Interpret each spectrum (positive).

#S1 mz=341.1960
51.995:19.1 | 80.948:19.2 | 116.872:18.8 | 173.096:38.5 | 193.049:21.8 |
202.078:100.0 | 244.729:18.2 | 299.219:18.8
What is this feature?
Ion formula probably C18H29O6+. This ion alone may not settle the call. RT = 3.1 min Energy setting: 23.

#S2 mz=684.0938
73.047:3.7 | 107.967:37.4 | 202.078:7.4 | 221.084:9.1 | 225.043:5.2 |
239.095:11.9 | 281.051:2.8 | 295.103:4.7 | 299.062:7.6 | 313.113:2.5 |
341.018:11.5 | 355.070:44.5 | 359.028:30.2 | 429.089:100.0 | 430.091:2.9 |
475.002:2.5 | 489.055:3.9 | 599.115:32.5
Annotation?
Likely siloxane background ion. Confidence 0.95. The spectrum may be mixed. RT = 3.1 min Energy setting: 23.

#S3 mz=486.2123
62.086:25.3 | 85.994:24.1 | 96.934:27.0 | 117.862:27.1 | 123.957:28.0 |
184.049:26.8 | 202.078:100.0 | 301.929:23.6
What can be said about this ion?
Ion formula probably C26H32NO8+. This ion alone may not settle the call. Some main peaks are unassigned, so the spectrum may be mixed. RT = 3.1 min Energy setting: 23.

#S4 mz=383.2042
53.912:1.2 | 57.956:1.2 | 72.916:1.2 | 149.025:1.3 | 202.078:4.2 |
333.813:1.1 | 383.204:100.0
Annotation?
Ion formula probably C18H32NaO7+. This scan alone may not settle the call. RT = 3.1 min Energy setting: 23.

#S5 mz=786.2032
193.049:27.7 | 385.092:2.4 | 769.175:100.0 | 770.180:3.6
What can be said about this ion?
[M+NH4]+ of C40H32O16, probably O=C1OCCOC(=O)c2ccc(cc2)C(=O)OCCOC(=O)c2ccc(cc2)C(=O)OCCOC(=O)c2ccc(cc2)C(=O)OCCOC(=O)c2ccc1cc2. Confidence 0.72. RT = 3.1 min Energy setting: 23.
Peak assignments: 193.049: C10H9O4+ | 769.175: C40H33O16+ loss of NH3
Possible structures for C40H32O16 [M+NH4]+ (probability): O=C1OCCOC(=O)c2ccc(cc2)C(=O)OCCOC(=O)c2ccc(cc2)C(=O)OCCOC(=O)c2ccc(cc2)C(=O)OCCOC(=O)c2ccc1cc2 (72%) | not listed (28%)

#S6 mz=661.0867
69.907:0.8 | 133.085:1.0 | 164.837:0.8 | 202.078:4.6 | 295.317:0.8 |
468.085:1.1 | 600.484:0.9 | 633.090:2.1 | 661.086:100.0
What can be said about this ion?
Ranked ion formulas (unconfirmed): C29H25O16S+, score 0.20. RT = 3.1 min Energy setting: 23.

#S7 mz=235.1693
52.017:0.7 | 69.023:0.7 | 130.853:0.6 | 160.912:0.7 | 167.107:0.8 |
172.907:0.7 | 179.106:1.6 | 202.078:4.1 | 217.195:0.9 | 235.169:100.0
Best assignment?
Ion formula probably C15H23O2+. This scan alone may not settle the call. RT = 3.1 min Energy setting: 23.

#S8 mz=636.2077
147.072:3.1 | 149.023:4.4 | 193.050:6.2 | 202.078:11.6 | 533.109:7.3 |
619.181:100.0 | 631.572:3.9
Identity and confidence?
Ion formula probably C33H34NO12+. Confidence 0.66. RT = 3.1 min Energy setting: 23.
Peak assignments: 149.023: C8H5O3+ | 193.050: C10H9O4+ | 202.078: C16H10+• | 619.181: C33H31O12+ loss of NH3

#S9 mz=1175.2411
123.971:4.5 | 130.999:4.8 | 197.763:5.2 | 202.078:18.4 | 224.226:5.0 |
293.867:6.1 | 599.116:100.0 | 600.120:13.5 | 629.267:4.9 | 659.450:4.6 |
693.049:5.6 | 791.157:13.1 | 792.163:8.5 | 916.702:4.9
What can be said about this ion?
Ion formula probably C60H48NaO24+. Some main peaks are unassigned, so the spectrum may be mixed. RT = 3.1 min Energy setting: 23.

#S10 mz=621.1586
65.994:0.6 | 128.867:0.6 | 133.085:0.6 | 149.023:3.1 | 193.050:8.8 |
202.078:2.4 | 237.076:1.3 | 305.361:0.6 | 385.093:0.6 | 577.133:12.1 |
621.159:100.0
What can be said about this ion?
Ranked ion formulas (unconfirmed): C32H29O13+, score 0.09. RT = 3.1 min Energy setting: 23.

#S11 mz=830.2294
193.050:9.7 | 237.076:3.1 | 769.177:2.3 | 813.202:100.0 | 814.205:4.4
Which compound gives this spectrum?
[M+NH4]+ of C42H36O17; best candidate, uncertain: O=C1OCCOCCOC(=O)c2ccc(cc2)C(=O)OCCOC(=O)c2ccc(cc2)C(=O)OCCOC(=O)c2ccc(cc2)C(=O)OCCOC(=O)c2ccc1cc2. Confidence 0.54. RT = 3.1 min Energy setting: 23.
Peak assignments: 193.050: C10H9O4+ | 813.202: C42H37O17+ loss of NH3
Possible structures for C42H36O17 [M+NH4]+ (probability): O=C1OCCOCCOC(=O)c2ccc(cc2)C(=O)OCCOC(=O)c2ccc(cc2)C(=O)OCCOC(=O)c2ccc(cc2)C(=O)OCCOC(=O)c2ccc1cc2 (54%) | not listed (46%)

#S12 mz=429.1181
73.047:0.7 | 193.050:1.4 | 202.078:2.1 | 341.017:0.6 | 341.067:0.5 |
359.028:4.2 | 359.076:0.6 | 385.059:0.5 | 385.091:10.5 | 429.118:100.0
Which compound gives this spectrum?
Likely siloxane background ion. This scan alone may not settle the call. Confidence 0.93. RT = 3.1 min Energy setting: 23.

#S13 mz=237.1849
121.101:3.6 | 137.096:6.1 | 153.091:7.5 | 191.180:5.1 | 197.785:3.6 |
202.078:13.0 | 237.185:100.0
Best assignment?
Ion formula probably C15H25O2+. Confidence 0.84. RT = 3.1 min Energy setting: 23.
Peak assignments: 121.101: C9H13+ | 137.096: C9H13O+ | 153.091: C9H13O2+ loss of C6H12 | 191.180: C14H23+ loss of CH2O2 | 237.185: precursor
Possible structures for C15H24O2 [M+H]+ (probability): 1-O-Hexyl-2,3,5-trimethylhydroquinone, CCCCCCOc1cc(C)c(O)c(C)c1C (15%) | not listed (85%)

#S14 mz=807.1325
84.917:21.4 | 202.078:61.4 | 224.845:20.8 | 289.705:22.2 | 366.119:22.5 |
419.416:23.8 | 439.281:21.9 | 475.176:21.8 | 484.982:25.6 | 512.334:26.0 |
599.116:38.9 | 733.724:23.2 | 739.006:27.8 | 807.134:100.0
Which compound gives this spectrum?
Ion formula probably C40H32KO16+. This ion alone may not settle the call. RT = 3.1 min Energy setting: 23.

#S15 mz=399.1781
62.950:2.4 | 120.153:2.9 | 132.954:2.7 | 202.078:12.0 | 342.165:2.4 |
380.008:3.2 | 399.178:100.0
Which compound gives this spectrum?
Ion formula probably C18H32KO7+. This ion alone may not settle the call. RT = 3.1 min Energy setting: 23.

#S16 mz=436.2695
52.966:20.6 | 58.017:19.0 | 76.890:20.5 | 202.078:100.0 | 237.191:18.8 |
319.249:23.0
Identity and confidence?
Ion formula probably C24H38NO6+. This ion alone may not settle the call. RT = 3.1 min Energy setting: 23.

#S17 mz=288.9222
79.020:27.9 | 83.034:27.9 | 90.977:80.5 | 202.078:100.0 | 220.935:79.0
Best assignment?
Likely inorganic or metal-containing ion. This scan alone may not settle the call. Confidence 0.78. RT = 3.1 min Energy setting: 23.

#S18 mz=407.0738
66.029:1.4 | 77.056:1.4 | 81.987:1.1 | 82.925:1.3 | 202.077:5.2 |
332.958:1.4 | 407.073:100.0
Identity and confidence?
Ion formula probably C20H16NaO8+. This ion alone may not settle the call. RT = 3.2 min Energy setting: 23.

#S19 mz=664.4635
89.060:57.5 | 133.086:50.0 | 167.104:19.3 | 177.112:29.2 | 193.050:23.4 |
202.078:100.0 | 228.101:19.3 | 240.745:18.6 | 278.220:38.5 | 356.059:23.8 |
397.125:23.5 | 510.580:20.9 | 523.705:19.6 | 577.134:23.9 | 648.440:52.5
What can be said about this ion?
Likely formula C34H62O11 ([M+NH4]+, ion C34H66NO11+). This scan alone may not settle the call. Confidence 0.88. RT = 3.2 min Energy setting: 23.
Peak assignments: 89.060: C4H9O2+ | 133.086: C6H13O3+ | 177.112: C8H17O4+ | 193.050: C10H9O4+ | 202.078: C16H10+•
Possible structures for C34H62O11 [M+NH4]+ (probability): Oxtoxynol-10, CC(C)(C)CC(C)(C)c1ccc(OCCOCCOCCOCCOCCOCCOCCOCCOCCOCCO)cc1 (40%) | CCCCCC(C)(C)c1ccc(OCCOCCOCCOCCOCCOCCOCCOCCOCCOCCO)cc1 (3%) | not listed (57%)

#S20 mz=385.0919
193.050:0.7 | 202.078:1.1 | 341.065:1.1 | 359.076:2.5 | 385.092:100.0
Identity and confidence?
[M+H]+ of C20H16O8; best candidate, uncertain: O=C1OCCOC(=O)c2ccc(cc2)C(=O)OCCOC(=O)c2ccc1cc2. This scan alone may not settle the call. Confidence 0.57. RT = 3.2 min Energy setting: 23.
Peak assignments: 193.050: C10H9O4+ | 202.078: C16H10+• | 341.065: C18H13O7+ loss of C2H4O | 359.076: C18H15O8+ loss of C2H2 | 385.092: precursor
Possible structures for C20H16O8 [M+H]+ (probability): O=C1OCCOC(=O)c2ccc(cc2)C(=O)OCCOC(=O)c2ccc1cc2 (57%) | O=C1OCCOC(=O)c2cccc(c2)C(=O)OCCOC(=O)c2cccc1c2 (3%) | not listed (40%)

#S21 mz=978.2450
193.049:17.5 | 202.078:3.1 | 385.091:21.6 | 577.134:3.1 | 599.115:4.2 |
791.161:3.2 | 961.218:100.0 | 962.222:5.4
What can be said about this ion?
[M+NH4]+ of C50H40O20, probably O=C1OCCOC(=O)c2ccc(cc2)C(=O)OCCOC(=O)c2ccc(cc2)C(=O)OCCOC(=O)c2ccc(cc2)C(=O)OCCOC(=O)c2ccc(cc2)C(=O)OCCOC(=O)c2ccc1cc2. Confidence 0.80. RT = 3.2 min Energy setting: 23.
Peak assignments: 193.049: C10H9O4+ | 385.091: C20H17O8+ | 961.218: C50H41O20+ loss of NH3
Possible structures for C50H40O20 [M+NH4]+ (probability): O=C1OCCOC(=O)c2ccc(cc2)C(=O)OCCOC(=O)c2ccc(cc2)C(=O)OCCOC(=O)c2ccc(cc2)C(=O)OCCOC(=O)c2ccc(cc2)C(=O)OCCOC(=O)c2ccc1cc2 (80%) | not listed (20%)

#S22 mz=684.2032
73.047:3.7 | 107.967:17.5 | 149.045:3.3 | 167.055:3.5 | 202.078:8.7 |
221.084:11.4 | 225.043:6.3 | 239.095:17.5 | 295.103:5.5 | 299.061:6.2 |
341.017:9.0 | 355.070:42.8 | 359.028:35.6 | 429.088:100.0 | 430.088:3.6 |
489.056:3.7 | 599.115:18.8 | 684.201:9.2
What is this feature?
Likely siloxane background ion. Confidence 0.95. RT = 3.2 min Energy setting: 23.

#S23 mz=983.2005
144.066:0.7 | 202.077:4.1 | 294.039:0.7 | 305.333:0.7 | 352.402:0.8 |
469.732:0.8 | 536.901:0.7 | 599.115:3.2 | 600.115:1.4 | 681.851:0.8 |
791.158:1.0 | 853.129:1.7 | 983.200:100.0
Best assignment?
The ion is C50H40NaO20+. This ion alone may not settle the call. RT = 3.2 min Energy setting: 23.

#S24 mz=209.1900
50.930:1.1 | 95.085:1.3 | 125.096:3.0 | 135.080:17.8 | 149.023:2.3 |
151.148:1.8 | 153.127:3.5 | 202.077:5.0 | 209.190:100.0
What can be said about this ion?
Likely formula C14H24O ([M+H]+, ion C14H25O+). RT = 3.2 min Energy setting: 23.

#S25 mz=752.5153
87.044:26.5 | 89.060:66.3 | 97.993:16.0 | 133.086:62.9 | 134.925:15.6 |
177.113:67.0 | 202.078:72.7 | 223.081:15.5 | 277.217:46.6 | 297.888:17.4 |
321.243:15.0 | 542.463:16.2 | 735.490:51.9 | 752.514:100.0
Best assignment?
[M+NH4]+ of C38H70O13; best candidate, uncertain: CC(C)(C)CC(C)(C)c1ccc(OCCOCCOCCOCCOCCOCCOCCOCCOCCOCCOCCOCCO)cc1. Class: Benzene and substituted derivatives. Confidence 0.65. RT = 3.2 min Energy setting: 23.
Peak assignments: 87.044: C4H7O2+ | 89.060: C4H9O2+ | 133.086: C6H13O3+ | 177.113: C8H17O4+ | 202.078: C16H10+• | 223.081: C8H15O7+ | 277.217: C18H29O2+ | 321.243: C20H33O3+ | 735.490: C38H71O13+ loss of NH3 | 752.514: precursor
Possible structures for C38H70O13 [M+NH4]+ (probability): CC(C)(C)CC(C)(C)c1ccc(OCCOCCOCCOCCOCCOCCOCCOCCOCCOCCOCCOCCO)cc1 (65%) | CCCCCCCCc1ccc(OCCOCCOCCOCCOCCOCCOCCOCCOCCOCCOCCOCCO)cc1 (4%) | not listed (31%)

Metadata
Organism or sample type: Homo sapiens
Acquired on: Thermo Orbitrap Exploris 240
Study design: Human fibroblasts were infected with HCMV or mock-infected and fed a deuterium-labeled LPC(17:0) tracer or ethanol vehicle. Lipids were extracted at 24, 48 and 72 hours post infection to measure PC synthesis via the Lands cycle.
This injection: time: 24 hours post infection; treatment: HCMV infection (TB40/E-GFP); strain: HFF-hTERT fibroblasts; material: cultured fibroblast cells; chromatography: Reversed phase; Phenomenex Kinetex C18 (100 x 2.1mm,2.6um)
Project: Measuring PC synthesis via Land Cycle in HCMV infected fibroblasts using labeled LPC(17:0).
